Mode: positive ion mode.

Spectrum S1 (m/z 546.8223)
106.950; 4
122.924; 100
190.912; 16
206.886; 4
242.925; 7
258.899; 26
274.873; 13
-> Likely inorganic or metal-containing ion. RT = 1.0 min

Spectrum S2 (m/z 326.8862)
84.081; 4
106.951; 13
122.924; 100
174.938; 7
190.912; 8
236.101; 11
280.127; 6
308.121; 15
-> Likely inorganic or metal-containing ion. RT = 1.0 min

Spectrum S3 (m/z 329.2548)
72.081; 39 [C4H10N+]
84.081; 25 [C5H10N+]
112.112; 65 [C7H14N+]
120.081; 28 [C8H10N+]
128.118; 11 [C6H14N3+]
129.139; 30 [C7H17N2+]
153.102; 19 [C8H13N2O+ loss of C8H20N2O2]
184.170; 24 [C11H22NO+ loss of C5H11N3O2]
237.196; 18 [C14H25N2O+ loss of C2H8N2O2]
238.180; 35 [C14H24NO2+ loss of C2H9N3O]
255.207; 11 [C14H27N2O2+ loss of C2H6N2O]
255.243; 12 [C15H31N2O+ loss of CH2N2O2]
311.243; 88 [C16H31N4O2+ loss of H2O]
329.255; 100 [C16H33N4O3+ precursor]
-> Tentative composition C16H33N4O3+. RT = 7.8 min

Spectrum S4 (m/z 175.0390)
91.054; 65 [C7H7+ loss of C3O3]
115.054; 43
117.070; 11
119.049; 45 [C8H7O+ loss of C2O2]
119.086; 5
129.070; 5
132.057; 6
143.049; 12
144.057; 12
147.044; 27 [C9H7O2+ loss of CO]
147.081; 6
160.052; 100
175.040; 18 [C10H7O3+ precursor]
-> Composition C10H7O3+; not identified further. May be an in-source fragment. RT = 8.1 min

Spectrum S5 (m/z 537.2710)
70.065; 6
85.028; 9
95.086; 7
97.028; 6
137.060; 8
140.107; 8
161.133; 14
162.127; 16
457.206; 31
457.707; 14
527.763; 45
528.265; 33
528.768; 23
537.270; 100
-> Small ions: 162.127 C11H16N+, 161.133 C12H17+, 140.107 C8H14NO+, 95.086 C7H11+, 85.028 C4H5O2+, 70.065 C4H8N+. RT = 8.4 min

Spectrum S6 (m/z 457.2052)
73.029; 7 [C3H5O2+]
81.070; 7 [C6H9+]
85.029; 14 [C4H5O2+]
97.029; 9 [C5H5O2+]
106.065; 11
114.037; 13
145.050; 7 [C6H9O4+]
160.043; 24
165.091; 15 [C10H13O2+]
209.116; 7
333.082; 6 [C13H17O10+ loss of C9H16]
413.179; 18 [C20H29O9+ loss of C2H4O]
416.170; 6 [C19H28O10+•]
457.207; 100 [C22H33O10+ precursor]
-> Tentative composition C22H33O10+. This scan alone may not settle the call. RT = 9.1 min

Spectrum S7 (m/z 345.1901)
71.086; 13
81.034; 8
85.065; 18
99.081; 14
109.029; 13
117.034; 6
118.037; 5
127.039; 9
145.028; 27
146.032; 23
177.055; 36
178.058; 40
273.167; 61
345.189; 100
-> Small ions: 127.039 C6H7O3+, 109.029 C6H5O2+, 99.081 C6H11O+, 85.065 C5H9O+, 81.034 C5H5O+, 71.086 C5H11+. RT = 9.4 min

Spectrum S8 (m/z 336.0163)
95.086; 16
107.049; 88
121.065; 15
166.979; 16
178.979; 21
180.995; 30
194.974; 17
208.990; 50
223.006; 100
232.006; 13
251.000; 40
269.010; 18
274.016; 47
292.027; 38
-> Neutral losses: CO2 to 292.027. Small ions: 121.065 C8H9O+, 107.049 C7H7O+, 95.086 C7H11+. Formula candidates: C14H10NO7S+, score 0.28. RT = 9.8 min

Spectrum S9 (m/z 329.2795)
84.081; 100 [C5H10N+]
112.112; 4 [C7H14N+]
130.086; 11 [C6H12NO2+ loss of C12H25NO]
255.120; 5
266.248; 15 [C17H32NO+ loss of CH5NO2]
268.263; 34 [C17H34NO+ loss of CH3NO2]
329.280; 21 [C18H37N2O3+ precursor]
-> [M+H]+ of C18H36N2O3; a weak lead is Lauroyl Lysine, CCCCCCCCCCCC(=O)NCCCCC(N)C(=O)O or something close to it. Class: Carboxylic acids and derivatives. RT = 10.0 min.
Candidates for C18H36N2O3 [M+H]+, with the chance of each: Lauroyl Lysine, CCCCCCCCCCCC(=O)NCCCCC(N)C(=O)O: 62%; Lys-C12:0, CCCCCCCCCCCC(=O)NC(CCCCN)C(=O)O: 10%; something else: 28%

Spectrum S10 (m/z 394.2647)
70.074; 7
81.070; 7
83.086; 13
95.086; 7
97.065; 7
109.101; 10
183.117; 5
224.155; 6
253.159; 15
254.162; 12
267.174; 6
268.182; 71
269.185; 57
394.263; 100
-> Small ions: 109.101 C8H13+, 95.086 C7H11+, 83.086 C6H11+, 81.070 C6H9+. RT = 11.7 min

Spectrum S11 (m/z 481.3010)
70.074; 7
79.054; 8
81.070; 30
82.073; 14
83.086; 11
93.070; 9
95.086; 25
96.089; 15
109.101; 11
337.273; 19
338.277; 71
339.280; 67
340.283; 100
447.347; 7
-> Neutral losses: C2H8NO4P to 340.283. Small ions: 109.101 C8H13+, 95.086 C7H11+, 93.070 C7H9+, 83.086 C6H11+, 81.070 C6H9+, 79.054 C6H7+. RT = 11.9 min

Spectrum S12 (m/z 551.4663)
71.086; 44 [C5H11+]
79.054; 40 [C6H7+]
81.070; 100 [C6H9+]
83.086; 47 [C6H11+]
93.070; 62 [C7H9+]
95.086; 91 [C7H11+]
97.101; 39 [C7H13+]
107.086; 42 [C8H11+]
109.101; 46 [C8H13+]
121.101; 34 [C9H13+]
133.101; 32 [C10H13+]
135.117; 33 [C10H15+]
177.127; 71 [C12H17O+]
277.216; 95 [C18H29O2+]
-> Tentative composition C34H63O5+. RT = 12.2 min

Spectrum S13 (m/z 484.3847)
71.086; 21 [C5H11+]
73.065; 5 [C4H9O+]
85.101; 27 [C6H13+]
89.060; 100 [C4H9O2+]
107.070; 4 [C4H11O3+]
117.091; 4 [C6H13O2+]
133.086; 53 [C6H13O3+]
141.164; 4 [C10H21+]
177.112; 17 [C8H17O4+]
185.190; 5 [C12H25O+]
229.217; 10 [C14H29O2+]
327.201; 10 [C14H31O8+ loss of C10H23N]
447.346; 7
467.359; 13 [C24H51O8+ loss of NH3]
-> [M+NH4]+ of C24H50O8; a weak lead is CCCCCCCCCCOCCOCCOCCOCCOCCOCCOCCO or something close to it. Class: Organooxygen compounds. RT = 12.4 min.
Candidates for C24H50O8 [M+NH4]+, with the chance of each: CCCCCCCCCCOCCOCCOCCOCCOCCOCCOCCO: 67%; something else: 33%

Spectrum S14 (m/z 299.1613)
83.086; 37 [C6H11+]
98.984; 32 [H4O4P+]
101.096; 49 [C6H13O+ loss of C6H15O5P]
125.000; 8 [C2H6O4P+ loss of C10H22O2]
143.011; 20 [C2H8O5P+ loss of C10H20O]
199.073; 100 [C6H16O5P+ loss of C6H12O]
299.164; 25 [C12H28O6P+ precursor]
-> [M+H]+ of C12H27O6P, probably Bis(2-butoxyethyl) hydrogen phosphate, CCCCOCCOP(=O)(O)OCCOCCCC. Class: Organic phosphoric acids and derivatives. RT = 12.4 min.
Candidates for C12H27O6P [M+H]+, with the chance of each: Bis(2-butoxyethyl) hydrogen phosphate, CCCCOCCOP(=O)(O)OCCOCCCC: 79%; something else: 21%

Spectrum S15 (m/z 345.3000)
71.086; 49 [C5H11+]
81.070; 71 [C6H9+]
83.086; 53 [C6H11+]
85.101; 31 [C6H13+]
95.086; 100 [C7H11+]
97.101; 53 [C7H13+]
109.101; 57 [C8H13+]
111.117; 15 [C8H15+]
123.117; 30 [C9H15+]
137.133; 15 [C10H17+]
151.149; 6 [C11H19+ loss of C9H22O4]
253.252; 5 [C17H33O+ loss of C3H8O3]
271.264; 10 [C17H35O2+ loss of C3H6O2]
327.289; 95 [C20H39O3+ loss of H2O]
-> Likely the lipid MG 17:0 (C20H40O4, [M+H]+). RT = 12.7 min

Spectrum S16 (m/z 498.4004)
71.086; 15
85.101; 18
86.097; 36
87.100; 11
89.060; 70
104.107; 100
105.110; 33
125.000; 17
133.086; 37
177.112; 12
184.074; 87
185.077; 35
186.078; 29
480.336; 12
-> Small ions: 133.086 C6H13O3+, 104.107 C5H14NO+, 89.060 C4H9O2+, 86.097 C5H12N+, 85.101 C6H13+, 71.086 C5H11+. RT = 12.9 min

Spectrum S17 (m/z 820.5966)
71.086; 18 [C5H11+]
73.029; 5 [C3H5O2+]
73.065; 8 [C4H9O+]
85.101; 19 [C6H13+]
87.044; 17 [C4H7O2+]
89.060; 100 [C4H9O2+]
105.070; 5 [C8H9+]
107.070; 5 [C4H11O3+]
117.091; 11 [C6H13O2+]
133.086; 52 [C6H13O3+]
177.112; 19 [C8H17O4+]
257.247; 6 [C16H33O2+]
335.257; 9 [C21H35O3+]
447.347; 11 [C28H47O4+]
-> C40H86NO15+; most likely C40H82O15 as [M+NH4]+. No structure assigned. RT = 13.2 min.
Candidates for C40H82O15 [M+NH4]+, with the chance of each: CCCCCCCCCCCCOCCOCCOCCOCCOCCOCCOCCOCCOCCOCCOCCOCCOCCOCCO: 30%; something else: 70%

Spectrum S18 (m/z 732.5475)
71.086; 22 [C5H11+]
73.065; 8 [C4H9O+]
85.101; 16 [C6H13+]
87.044; 11 [C4H7O2+]
89.060; 100 [C4H9O2+]
97.101; 5 [C7H13+]
117.091; 10 [C6H13O2+]
133.086; 50 [C6H13O3+]
177.112; 19 [C8H17O4+]
257.247; 5 [C16H33O2+]
447.347; 8
-> [M+NH4]+ of C36H74O13; a weak lead is CCCCCCCCCCCCOCCOCCOCCOCCOCCOCCOCCOCCOCCOCCOCCOCCO or something close to it. Class: Organooxygen compounds. RT = 13.2 min.
Candidates for C36H74O13 [M+NH4]+, with the chance of each: CCCCCCCCCCCCOCCOCCOCCOCCOCCOCCOCCOCCOCCOCCOCCOCCO: 33%; something else: 67%

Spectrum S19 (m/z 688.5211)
71.086; 21 [C5H11+]
73.065; 9 [C4H9O+]
85.101; 17 [C6H13+]
87.044; 9 [C4H7O2+]
89.060; 100 [C4H9O2+]
97.101; 4 [C7H13+]
117.091; 9 [C6H13O2+]
133.086; 49 [C6H13O3+]
177.112; 18 [C8H17O4+]
257.247; 6 [C16H33O2+]
447.347; 7
-> [M+NH4]+ of C34H70O12; a weak lead is CCCCCCCCCCCCOCCOCCOCCOCCOCCOCCOCCOCCOCCOCCOCCO or something close to it. Class: Organooxygen compounds. RT = 13.2 min.
Candidates for C34H70O12 [M+NH4]+, with the chance of each: CCCCCCCCCCCCOCCOCCOCCOCCOCCOCCOCCOCCOCCOCCOCCO: 55%; something else: 45%

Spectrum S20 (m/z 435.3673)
71.086; 25 [C5H11+]
81.070; 5 [C6H9+]
85.101; 17 [C6H13+]
89.060; 100
95.085; 13 [C7H11+]
109.101; 12 [C8H13+]
123.080; 6 [C8H11O+]
133.086; 39
153.055; 5
177.112; 5
195.121; 4
239.149; 5 [C10H23O6+ loss of C14H28]
-> [M+H]+ of C24H50O6; a weak lead is CCCCCCCCCCCCCCOCCOCCOCCOCCOCCO or something close to it. Class: Organooxygen compounds. RT = 14.3 min.
Candidates for C24H50O6 [M+H]+, with the chance of each: CCCCCCCCCCCCCCOCCOCCOCCOCCOCCO: 51%; something else: 49%

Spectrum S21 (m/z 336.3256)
81.070; 99 [C6H9+]
83.086; 55 [C6H11+]
93.070; 24 [C7H9+]
95.086; 100 [C7H11+]
97.101; 52 [C7H13+]
107.085; 21 [C8H11+]
109.101; 53 [C8H13+]
121.101; 40 [C9H13+]
123.117; 25 [C9H15+]
133.101; 22 [C10H13+]
135.117; 25 [C10H15+]
301.288; 55 [C22H37+ loss of H2O + NH3]
319.300; 99 [C22H39O+ loss of NH3]
336.324; 70 [C22H42NO+ precursor]
-> A weak lead: FA 22:2 amide, C22H41NO, [M+H]+. RT = 14.6 min

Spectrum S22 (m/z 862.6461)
71.086; 22 [C5H11+]
73.065; 6 [C4H9O+]
85.101; 19 [C6H13+]
87.044; 14 [C4H7O2+]
89.060; 100 [C4H9O2+]
97.101; 6 [C7H13+]
117.091; 12 [C6H13O2+]
133.086; 46 [C6H13O3+]
177.112; 11 [C8H17O4+]
447.350; 7
-> [M+NH4]+ of C43H88O15; a weak lead is CCCCCCCCCCCCCCCOCCOCCOCCOCCOCCOCCOCCOCCOCCOCCOCCOCCOCCOCCO or something close to it. RT = 14.6 min.
Candidates for C43H88O15 [M+NH4]+, with the chance of each: CCCCCCCCCCCCCCCOCCOCCOCCOCCOCCOCCOCCOCCOCCOCCOCCOCCOCCOCCO: 54%; something else: 46%

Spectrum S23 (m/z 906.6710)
71.086; 17 [C5H11+]
73.065; 9 [C4H9O+]
85.101; 21 [C6H13+]
87.044; 14 [C4H7O2+]
89.060; 100 [C4H9O2+]
97.101; 4 [C7H13+]
117.091; 6 [C6H13O2+]
133.086; 39 [C6H13O3+]
177.112; 9 [C8H17O4+]
447.345; 15 [C28H47O4+]
474.724; 4
658.913; 4
758.950; 4
-> C45H96NO16+; most likely C45H92O16 as [M+NH4]+. No structure assigned. RT = 14.6 min.
Candidates for C45H92O16 [M+NH4]+, with the chance of each: CCCCCCCCCCCCCCCOCCOCCOCCOCCOCCOCCOCCOCCOCCOCCOCCOCCOCCOCCOCCO: 22%; something else: 78%

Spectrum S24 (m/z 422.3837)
71.086; 23 [C5H11+]
85.101; 20 [C6H13+]
89.060; 100
107.070; 7 [C4H11O3+]
133.086; 48
151.096; 5 [C6H15O4+]
177.112; 7
195.122; 50 [C8H19O5+]
405.358; 41 [C23H49O5+ loss of NH3]
-> [M+NH4]+ of C23H48O5; probably 2-[2-[2-(2-pentadecoxyethoxy)ethoxy]ethoxy]ethanol, CCCCCCCCCCCCCCCOCCOCCOCCOCCO or a near isomer. Class: Organooxygen compounds. RT = 14.7 min.
Candidates for C23H48O5 [M+NH4]+, with the chance of each: 2-[2-[2-(2-pentadecoxyethoxy)ethoxy]ethoxy]ethanol, CCCCCCCCCCCCCCCOCCOCCOCCOCCO: 71%; something else: 29%

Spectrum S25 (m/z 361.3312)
71.086; 25 [C5H11+]
85.101; 5 [C6H13+]
89.060; 100
107.070; 7 [C4H11O3+]
109.101; 5 [C8H13+]
114.154; 4
133.086; 26
151.097; 45 [C6H15O4+]
209.261; 5
228.034; 4
-> [M+H]+ of C21H44O4; a weak lead is 2-[2-(2-pentadecoxyethoxy)ethoxy]ethanol, CCCCCCCCCCCCCCCOCCOCCOCCO or something close to it. Class: Organooxygen compounds. RT = 14.8 min.
Candidates for C21H44O4 [M+H]+, with the chance of each: 2-[2-(2-pentadecoxyethoxy)ethoxy]ethanol, CCCCCCCCCCCCCCCOCCOCCOCCO: 64%; something else: 36%

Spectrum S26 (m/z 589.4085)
117.034; 10 [C8H5O+]
145.028; 57 [C9H5O2+]
177.055; 100 [C10H9O3+]
-> Tentative composition C35H57O7+. RT = 14.8 min

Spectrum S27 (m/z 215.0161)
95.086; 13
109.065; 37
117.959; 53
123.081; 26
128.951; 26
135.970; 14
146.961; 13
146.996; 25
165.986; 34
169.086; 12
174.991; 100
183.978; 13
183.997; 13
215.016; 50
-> No confident match or formula. RT = 15.6 min

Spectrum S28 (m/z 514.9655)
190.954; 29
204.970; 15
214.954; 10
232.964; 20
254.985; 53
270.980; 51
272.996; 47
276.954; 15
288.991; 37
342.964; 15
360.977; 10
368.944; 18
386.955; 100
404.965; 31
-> Likely inorganic or metal-containing ion. RT = 15.8 min

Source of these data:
Organism or sample type: Solanum lycopersicum
MS platform: Q Exactive
Study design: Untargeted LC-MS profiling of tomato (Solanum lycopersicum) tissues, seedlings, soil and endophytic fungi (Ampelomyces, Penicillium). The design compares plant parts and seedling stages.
Material: Seedling
Time: 2 days post planting
Method: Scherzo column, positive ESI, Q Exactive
Extract: methanol-water (1:1)
Dataset: Tomato Endophyte Positive Mode
Tags: Tomato, Endophyte
